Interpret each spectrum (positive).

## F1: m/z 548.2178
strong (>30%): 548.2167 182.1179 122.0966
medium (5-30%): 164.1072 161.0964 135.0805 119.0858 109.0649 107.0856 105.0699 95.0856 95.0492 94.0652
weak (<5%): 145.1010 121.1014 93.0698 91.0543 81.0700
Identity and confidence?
Ranked ion formulas (unconfirmed): C33H30N3O5+ (100% of fragment height); C20H38NO16+ (97% of fragment height). By mass alone: 164.1072 C10H14NO+, 135.0805 C9H11O+, 122.0966 C8H12N+, 119.0858 C9H11+, 109.0649 C7H9O+, 107.0856 C8H11+, 105.0699 C8H9+, 95.0856 C7H11+, 95.0492 C6H7O+, 94.0652 C6H8N+. RT = 7.4 min

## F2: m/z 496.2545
strong (>30%): 461.2261 443.2036 429.1949 415.2159 187.1120 [C13H15O+] 177.0915 [C11H13O2+] 173.0965 [C12H13O+] 157.1012 [C12H13+] 147.0810 [C10H11O+] 145.1011 [C11H13+] 133.1014 [C10H13+] 123.0806 [C8H11O+] 121.1014 [C9H13+] 119.0857 [C9H11+] 109.1013 [C8H13+] 109.0650 [C7H9O+] 107.0858 [C8H11+] 95.0493 [C6H7O+]
Best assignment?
Ion formula C25H38NO9+; adduct and structure open. RT = 7.4 min

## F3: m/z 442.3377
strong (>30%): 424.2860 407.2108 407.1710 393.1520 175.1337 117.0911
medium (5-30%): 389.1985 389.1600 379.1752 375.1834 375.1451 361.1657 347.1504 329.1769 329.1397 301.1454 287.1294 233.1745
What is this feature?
Likely PPG (7), CC(O)COC(C)COC(C)COC(C)COC(C)COC(C)COC(C)CO or a close isomer (C21H44O8, [M+NH4]+). Much of the strong signal is not assigned to this ion. RT = 7.0 min

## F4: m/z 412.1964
strong (>30%): 395.1702 [C20H27O8+] 377.1971 377.1584 363.1436 [C19H23O7+] 359.1859 349.1646 [C19H25O6+] 345.1706 345.1329 [C19H21O6+] 335.1490 [C18H23O6+] 331.1908 331.1538 [C19H23O5+] 327.1594 317.1753 [C19H25O4+] 317.1383 [C18H21O5+] 303.1592 [C18H23O4+] 299.1643 [C19H23O3+] 299.1278 [C18H19O4+] 271.1329 [C17H19O3+]
What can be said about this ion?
Ion C20H30NO8+, likely [M+NH4]+ of C20H26O8; structure open. RT = 7.2 min

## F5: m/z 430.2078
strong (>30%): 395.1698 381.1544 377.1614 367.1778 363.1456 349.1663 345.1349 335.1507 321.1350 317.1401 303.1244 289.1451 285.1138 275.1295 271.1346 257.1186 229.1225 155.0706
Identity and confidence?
Ion C20H32NO9+, likely [M+NH4]+ of C20H28O9; structure open. RT = 6.6 min

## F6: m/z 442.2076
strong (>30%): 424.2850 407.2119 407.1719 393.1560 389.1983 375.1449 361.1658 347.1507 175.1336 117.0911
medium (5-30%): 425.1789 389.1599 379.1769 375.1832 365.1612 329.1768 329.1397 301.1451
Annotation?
Ion C21H32NO9+, likely [M+NH4]+ of C21H28O9; structure open. RT = 7.0 min

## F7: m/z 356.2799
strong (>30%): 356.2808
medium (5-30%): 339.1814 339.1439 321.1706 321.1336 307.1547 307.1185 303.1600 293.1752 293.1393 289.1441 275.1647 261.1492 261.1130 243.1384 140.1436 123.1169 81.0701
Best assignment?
Best ion formula, uncertain: C20H38NO4+. This ion alone may not settle the call. Much of the strong signal is not assigned to this ion. RT = 7.2 min

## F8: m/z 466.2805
strong (>30%): 466.2826 [C25H40NO7+ precursor] 448.2704 [C25H38NO6+] 431.2123
medium (5-30%): 449.2298 449.1779 431.1653 417.1990 413.1952 399.1833 385.2036 371.1880 353.1768 234.1488 [C14H20NO2+] 145.1013 [C11H13+] 142.0867 [C7H12NO2+] 119.0857 [C9H11+] 107.0856 [C8H11+] 102.0550 [C4H8NO2+]
What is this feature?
Best ion formula, uncertain: C25H40NO7+. RT = 7.4 min

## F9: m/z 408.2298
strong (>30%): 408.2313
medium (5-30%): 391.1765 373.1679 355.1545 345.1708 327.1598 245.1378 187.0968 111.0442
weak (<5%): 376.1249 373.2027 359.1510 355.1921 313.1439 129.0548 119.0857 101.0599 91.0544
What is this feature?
By mass alone: 129.0548 C6H9O3+, 119.0857 C9H11+, 111.0442 C6H7O2+, 101.0599 C5H9O2+, 91.0544 C7H7+. RT = 6.7 min

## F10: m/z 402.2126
strong (>30%): 402.2101 [C19H32NO8+ precursor] 367.1753 [C19H27O7+] 353.1597 [C18H25O7+] 349.1652 [C19H25O6+] 335.2350 335.1489 [C18H23O6+] 321.1699 [C18H25O5+] 317.1386 [C18H21O5+] 307.1544 [C17H23O5+] 289.1436 [C17H21O4+] 275.1278 [C16H19O4+] 261.1487 [C16H21O3+] 247.1331 229.1228
medium (5-30%): 353.2268 307.1179 [C16H19O6+] 257.1171 [C16H17O3+] 233.1175
What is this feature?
Ion C19H32NO8+, likely [M+NH4]+ of C19H28O8; structure open. RT = 7.2 min

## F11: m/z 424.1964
strong (>30%): 407.2094 407.1692 389.1973 389.1578 375.1438 [C20H23O7+] 371.1861 361.1646 [C20H25O6+] 357.1710 357.1331 [C20H21O6+] 347.1487 [C19H23O6+] 343.1911 343.1541 [C20H23O5+] 329.1753 [C20H25O4+] 329.1384 [C19H21O5+] 315.1590 [C19H23O4+] 311.1644 [C20H23O3+] 301.1440 [C18H21O4+] 283.1331 [C18H19O3+]
Best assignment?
Ion C21H30NO8+, likely [M+NH4]+ of C21H26O8; structure open. RT = 7.2 min

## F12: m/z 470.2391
strong (>30%): 453.2179 435.2051 421.1928 417.1888 407.2120 403.1776 389.1991 385.1641 [C22H25O6+] 375.1827 357.1702 [C21H25O5+] 343.1545 [C20H23O5+] 297.1489 171.1172 [C13H15+] 151.0757 [C9H11O2+] 135.0804 [C9H11O+] 119.0857 [C9H11+] 109.0649 [C7H9O+] 107.0857 [C8H11+]
Which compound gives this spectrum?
Ion formula C23H36NO9+; adduct and structure open. RT = 7.3 min

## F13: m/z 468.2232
strong (>30%): 451.1927 433.2289 433.1783 419.1677 415.2202 [C20H33NO8+•] 415.1643 405.1898 401.1539 391.1755 [C21H27O7+] 387.1781 373.1647 [C21H25O6+] 355.1915 [C22H27O4+] 355.1537 [C21H23O5+] 327.1591 [C20H23O4+] 313.1433 119.0857 [C9H11+] 109.0649 [C7H9O+] 95.0493 [C6H7O+]
What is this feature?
Ion formula C23H34NO9+; adduct and structure open. RT = 7.2 min

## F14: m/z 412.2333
strong (>30%): 395.1702 377.1974 [C21H29O6+] 377.1590 363.1436 359.1860 [C21H27O5+] 359.1483 349.1648 [C19H25O6+] 345.1707 [C20H25O5+] 345.1329 335.1491 [C18H23O6+] 331.1909 [C20H27O4+] 331.1543 [C19H23O5+] 317.1751 [C19H25O4+] 317.1385 [C18H21O5+] 299.1640 [C19H23O3+] 299.1279 [C18H19O4+] 285.1485 [C18H21O3+] 271.1330
Best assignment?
Ion C21H34NO7+, likely [M+NH4]+ of C21H30O7; structure open. RT = 6.9 min

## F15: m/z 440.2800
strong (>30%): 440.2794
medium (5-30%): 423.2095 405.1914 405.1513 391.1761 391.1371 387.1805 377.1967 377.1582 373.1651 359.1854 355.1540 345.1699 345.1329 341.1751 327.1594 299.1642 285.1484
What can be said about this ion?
No annotation. RT = 7.1 min

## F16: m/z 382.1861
strong (>30%): 365.1968 365.1596 [C19H25O7+] 347.1860 347.1484 [C19H23O6+] 329.1752 319.1541 [C18H23O5+] 301.1801 301.1437 [C18H21O4+] 287.1641 [C18H23O3+] 287.1280 [C17H19O4+] 95.0856 [C7H11+]
medium (5-30%): 333.1334 [C18H21O6+] 276.1597 [C16H22NO3+] 262.1440 [C15H20NO3+] 245.1176 [C15H17O3+] 217.1225 [C14H17O2+] 201.0911 [C13H13O2+] 145.1014 [C11H13+]
What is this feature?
Ion formula C19H28NO7+; adduct and structure open. RT = 7.0 min

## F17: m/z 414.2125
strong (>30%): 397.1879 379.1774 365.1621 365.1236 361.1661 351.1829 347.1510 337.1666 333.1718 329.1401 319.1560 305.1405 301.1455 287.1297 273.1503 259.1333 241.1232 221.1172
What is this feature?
Ion formula C20H32NO8+; adduct and structure open. This scan alone may not settle the call. RT = 7.3 min

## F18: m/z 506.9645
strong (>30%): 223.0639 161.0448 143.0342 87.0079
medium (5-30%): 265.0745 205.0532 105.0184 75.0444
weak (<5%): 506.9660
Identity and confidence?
By mass alone: 161.0448 C6H9O5+, 143.0342 C6H7O4+, 105.0184 C3H5O4+, 87.0079 C3H3O3+, 75.0444 C3H7O2+. RT = 6.6 min

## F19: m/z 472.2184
strong (>30%): 437.1761 423.1642 [C21H27O9+] 419.1617 409.1857 [C21H29O8+] 405.1519 391.1768 387.1403 377.1594 [C20H25O7+] 359.1489 [C20H23O6+] 345.1336 [C19H21O6+] 327.1223 [C19H19O5+] 317.1391 299.1282 177.0914 [C11H13O2+] 161.0965 [C11H13O+] 109.0649 [C7H9O+] 107.0857 [C8H11+] 95.0492 [C6H7O+]
What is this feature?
Ion C22H34NO10+, likely [M+NH4]+ of C22H30O10; structure open. RT = 6.8 min

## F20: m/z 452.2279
strong (>30%): 435.2096 417.1932 403.1808 399.1787 389.2012 385.1662 371.1856 [C22H27O5+] 357.1703 [C21H25O5+] 339.1595 [C21H23O4+] 311.1646 [C20H23O3+]
medium (5-30%): 435.1579 417.1515 389.1505 367.1540 [C22H23O5+] 357.1329 [C20H21O6+] 353.1750 [C22H25O4+] 297.1488 119.0858 [C9H11+]
Annotation?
Ion C23H34NO8+, likely [M+NH4]+ of C23H30O8; structure open. RT = 6.8 min

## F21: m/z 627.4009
strong (>30%): 627.4014 [C36H55N2O7+ precursor] 274.1804 [C17H24NO2+]
medium (5-30%): 583.4110 [C35H55N2O5+] 310.2378 [C18H32NO3+] 292.2269 [C18H30NO2+] 256.1698 [C17H22NO+] 198.1490 [C11H20NO2+] 162.1279 [C11H16N+] 136.1122 [C9H14N+] 114.0914 [C6H12NO+] 107.0856 [C8H11+]
weak (<5%): 354.2286 336.2169 [C19H30NO4+] 318.2065 202.1223 82.0654 79.0546
Best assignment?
Ion C36H55N2O7+, likely [M+H]+ of C36H54N2O7; structure open. RT = 7.3 min

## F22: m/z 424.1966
strong (>30%): 407.2104 407.1699 [C21H27O8+] 389.1976 389.1587 375.1423 371.1860 371.1482 [C21H23O6+] 361.1648 [C20H25O6+] 357.1333 [C20H21O6+] 347.1494 [C19H23O6+] 343.1913 343.1540 [C20H23O5+] 329.1754 [C20H25O4+] 329.1386 [C19H21O5+] 311.1278 [C19H19O4+] 301.1437 [C18H21O4+] 283.1335 [C18H19O3+]
medium (5-30%): 315.1596 [C19H23O4+]
Identity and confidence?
Ion C21H30NO8+, likely [M+NH4]+ of C21H26O8; structure open. RT = 6.7 min

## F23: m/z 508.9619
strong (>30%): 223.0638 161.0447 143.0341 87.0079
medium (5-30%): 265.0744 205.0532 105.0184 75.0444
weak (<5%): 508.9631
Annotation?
By mass alone: 161.0447 C6H9O5+, 143.0341 C6H7O4+, 105.0184 C3H5O4+, 87.0079 C3H3O3+, 75.0444 C3H7O2+. RT = 6.6 min

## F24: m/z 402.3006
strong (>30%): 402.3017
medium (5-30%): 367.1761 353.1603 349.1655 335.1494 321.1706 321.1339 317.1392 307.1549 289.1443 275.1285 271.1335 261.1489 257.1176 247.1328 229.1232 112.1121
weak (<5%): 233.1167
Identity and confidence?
By mass alone: 112.1121 C7H14N+. RT = 7.0 min

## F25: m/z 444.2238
strong (>30%): 409.1874 395.1724 391.1715 381.1966 377.1589 [C20H25O7+] 363.1814 [C20H27O6+] 359.1490 [C20H23O6+] 349.1648 [C19H25O6+] 335.1488 [C18H23O6+] 331.1538 [C19H23O5+] 317.1388 [C18H21O5+] 299.1285 [C18H19O4+] 271.1331 257.1173 229.1226 [C15H17O2+] 135.0808 [C9H11O+] 123.0806 [C8H11O+] 109.0650 [C7H9O+]
Which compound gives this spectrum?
Ion C21H34NO9+, likely [M+NH4]+ of C21H30O9; structure open. RT = 7.4 min

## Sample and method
Source given for the study: Ocean Environmental Samples
Mass spectrometer: Q Exactive
Method: Q Exactive LC-MS
Dataset: 220420 PlumesBlooms EnvMetabOrbi
